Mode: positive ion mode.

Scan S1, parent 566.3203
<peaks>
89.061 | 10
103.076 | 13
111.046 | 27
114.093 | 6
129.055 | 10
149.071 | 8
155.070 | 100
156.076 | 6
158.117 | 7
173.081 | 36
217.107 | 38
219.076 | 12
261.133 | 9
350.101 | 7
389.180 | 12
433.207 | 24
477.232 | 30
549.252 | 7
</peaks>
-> Tentative formulas, best first: C25H49N3O9P+ 0.17. Fragments with one fitting formula: 129.055 C6H9O3+, 103.076 C5H11O2+. RT 4.5 min.

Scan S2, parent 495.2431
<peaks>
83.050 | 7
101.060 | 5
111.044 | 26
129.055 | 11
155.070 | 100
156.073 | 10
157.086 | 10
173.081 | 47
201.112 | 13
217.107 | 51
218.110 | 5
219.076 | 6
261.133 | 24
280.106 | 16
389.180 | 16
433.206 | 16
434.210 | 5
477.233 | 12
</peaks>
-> Precursor loses H2O to 477.233. Fragments with one fitting formula: 129.055 C6H9O3+, 111.044 C6H7O2+, 83.050 C5H7O+. RT 4.5 min.

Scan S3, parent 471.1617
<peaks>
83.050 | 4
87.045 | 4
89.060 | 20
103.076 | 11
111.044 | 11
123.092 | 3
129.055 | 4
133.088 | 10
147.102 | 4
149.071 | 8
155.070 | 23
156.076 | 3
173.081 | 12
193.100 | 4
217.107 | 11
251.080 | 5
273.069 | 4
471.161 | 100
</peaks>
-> Fragments with one fitting formula: 147.102 C7H15O3+, 129.055 C6H9O3+, 123.092 C7H11N2+, 111.044 C6H7O2+, 103.076 C5H11O2+, 89.060 C4H9O2+, 87.045 C4H7O2+, 83.050 C5H7O+. RT 4.6 min.

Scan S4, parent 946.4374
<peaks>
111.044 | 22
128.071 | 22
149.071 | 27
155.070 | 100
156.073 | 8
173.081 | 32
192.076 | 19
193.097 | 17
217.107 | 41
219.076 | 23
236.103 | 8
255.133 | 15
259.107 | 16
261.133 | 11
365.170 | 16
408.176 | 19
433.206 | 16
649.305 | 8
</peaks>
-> Fragments with one fitting formula: 128.071 C6H10NO2+, 111.044 C6H7O2+. RT 4.6 min.

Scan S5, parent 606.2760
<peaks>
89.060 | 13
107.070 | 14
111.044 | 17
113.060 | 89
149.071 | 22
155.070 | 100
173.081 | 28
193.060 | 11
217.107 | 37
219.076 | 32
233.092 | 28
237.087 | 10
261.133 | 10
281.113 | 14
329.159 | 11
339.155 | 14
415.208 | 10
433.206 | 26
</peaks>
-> Fragments with one fitting formula: 113.060 C6H9O2+, 111.044 C6H7O2+, 107.070 C4H11O3+, 89.060 C4H9O2+. RT 4.6 min.

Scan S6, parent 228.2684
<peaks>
116.144 | 26 = C7H18N+
117.147 | 2
228.268 | 100 = C15H34N+ precursor
</peaks>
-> Ion formula C15H34N+; adduct and structure open. Class: Organonitrogen compounds. Confidence 1.00. RT 4.6 min.

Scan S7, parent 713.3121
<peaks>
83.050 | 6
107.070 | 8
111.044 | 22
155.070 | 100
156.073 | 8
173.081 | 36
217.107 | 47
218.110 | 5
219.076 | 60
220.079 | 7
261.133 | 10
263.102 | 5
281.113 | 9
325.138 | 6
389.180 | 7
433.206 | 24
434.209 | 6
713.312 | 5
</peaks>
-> Fragments with one fitting formula: 111.044 C6H7O2+, 107.070 C4H11O3+, 83.050 C5H7O+. RT 4.6 min.

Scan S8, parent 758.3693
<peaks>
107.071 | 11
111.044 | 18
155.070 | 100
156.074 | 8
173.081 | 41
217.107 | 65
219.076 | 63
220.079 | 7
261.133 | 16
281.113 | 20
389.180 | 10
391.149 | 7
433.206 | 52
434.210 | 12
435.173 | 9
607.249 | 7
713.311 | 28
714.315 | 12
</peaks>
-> Precursor loses C2H7N to 713.311. Fragments with one fitting formula: 111.044 C6H7O2+, 107.071 C4H11O3+. RT 4.6 min.

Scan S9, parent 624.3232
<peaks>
89.060 | 6 = C4H9O2+
103.076 | 22 = C5H11O2+
111.044 | 14 = C6H7O2+
113.060 | 100 = C6H9O2+
114.063 | 7
147.102 | 8 = C7H15O3+
155.070 | 85
156.073 | 7
173.081 | 26 = C8H13O4+
175.097 | 10 = C8H15O4+
217.107 | 36 = C10H17O5+
225.043 | 34 = C13H7NO3+•
226.043 | 7
261.133 | 13 = C12H21O6+
329.159 | 14
389.180 | 6 = C18H29O9+
433.206 | 37 = C20H33O10+
434.210 | 10
</peaks>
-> Ion formula probably C28H50NO14+. This spectrum alone may not be enough to confirm it. Confidence 0.59. RT 4.6 min.

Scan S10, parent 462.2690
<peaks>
89.060 | 15 = C4H9O2+
101.061 | 9
103.076 | 35 = C5H11O2+
111.046 | 28
114.093 | 11
123.092 | 13
129.056 | 19
149.073 | 20
155.070 | 88
173.081 | 63 = C8H13O4+
193.100 | 12
217.111 | 51 = C13H15NO2+•
228.269 | 13 = C15H34N+
291.199 | 9
345.155 | 15 = C16H25O8+
417.212 | 100 = C20H33O9+ loss of C2H7N
433.215 | 13
462.269 | 31 = C22H40NO9+ precursor
</peaks>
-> Ion formula probably C22H40NO9+. This spectrum alone may not be enough to confirm it. Confidence 0.69. RT 4.6 min.

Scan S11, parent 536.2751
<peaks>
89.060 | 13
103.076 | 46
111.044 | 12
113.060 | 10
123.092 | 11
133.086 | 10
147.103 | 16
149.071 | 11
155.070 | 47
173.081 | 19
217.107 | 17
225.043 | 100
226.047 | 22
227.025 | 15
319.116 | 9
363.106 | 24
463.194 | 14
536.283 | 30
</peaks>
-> Fragments with one fitting formula: 133.086 C6H13O3+, 123.092 C7H11N2+, 113.060 C6H9O2+, 111.044 C6H7O2+, 103.076 C5H11O2+, 89.060 C4H9O2+. RT 4.7 min.

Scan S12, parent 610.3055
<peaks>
89.060 | 14 = C4H9O2+
103.076 | 18 = C5H11O2+
111.044 | 46 = C6H7O2+
115.075 | 21 = C6H11O2+
129.055 | 22 = C6H9O3+
143.070 | 22 = C7H11O3+
155.070 | 100
156.074 | 10
161.081 | 34 = C7H13O4+
173.081 | 66 = C8H13O4+
187.096 | 72 = C9H15O4+
217.107 | 75 = C10H17O5+
249.133 | 21
389.179 | 10
403.196 | 17 = C19H31O9+
425.179 | 14
433.206 | 21 = C20H33O10+
567.241 | 20
</peaks>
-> C27H48NO14+; most likely C27H44O14 as [M+NH4]+. No structure assigned. Confidence 0.82. RT 4.7 min.

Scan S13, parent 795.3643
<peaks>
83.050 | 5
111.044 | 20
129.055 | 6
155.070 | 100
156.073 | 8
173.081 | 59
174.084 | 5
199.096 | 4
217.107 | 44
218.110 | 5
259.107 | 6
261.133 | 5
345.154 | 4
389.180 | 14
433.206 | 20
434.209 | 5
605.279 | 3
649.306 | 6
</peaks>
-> Fragments with one fitting formula: 129.055 C6H9O3+, 111.044 C6H7O2+, 83.050 C5H7O+. RT 4.7 min.

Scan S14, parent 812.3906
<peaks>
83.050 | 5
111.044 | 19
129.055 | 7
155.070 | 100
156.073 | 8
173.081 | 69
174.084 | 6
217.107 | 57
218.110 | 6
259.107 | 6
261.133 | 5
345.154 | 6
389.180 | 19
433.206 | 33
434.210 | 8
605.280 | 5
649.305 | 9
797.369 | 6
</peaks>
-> Fragments with one fitting formula: 129.055 C6H9O3+, 111.044 C6H7O2+. RT 4.7 min.

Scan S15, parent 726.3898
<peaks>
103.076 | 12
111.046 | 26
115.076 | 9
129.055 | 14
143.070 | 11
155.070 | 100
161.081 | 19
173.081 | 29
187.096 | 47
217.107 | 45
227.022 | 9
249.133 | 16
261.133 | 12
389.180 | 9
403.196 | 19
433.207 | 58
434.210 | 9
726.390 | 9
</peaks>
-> Fragments with one fitting formula: 143.070 C7H11O3+, 129.055 C6H9O3+, 115.076 C6H11O2+, 103.076 C5H11O2+. RT 4.7 min.

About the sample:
Organism or sample type: Homo sapiens
Instrument: Q Exactive
Study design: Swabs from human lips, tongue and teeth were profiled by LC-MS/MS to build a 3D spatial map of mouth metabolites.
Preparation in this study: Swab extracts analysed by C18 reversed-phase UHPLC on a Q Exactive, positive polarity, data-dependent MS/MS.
Material: mouth swab
Method: C18 RP-UHPLC, Q Exactive, positive mode
Project: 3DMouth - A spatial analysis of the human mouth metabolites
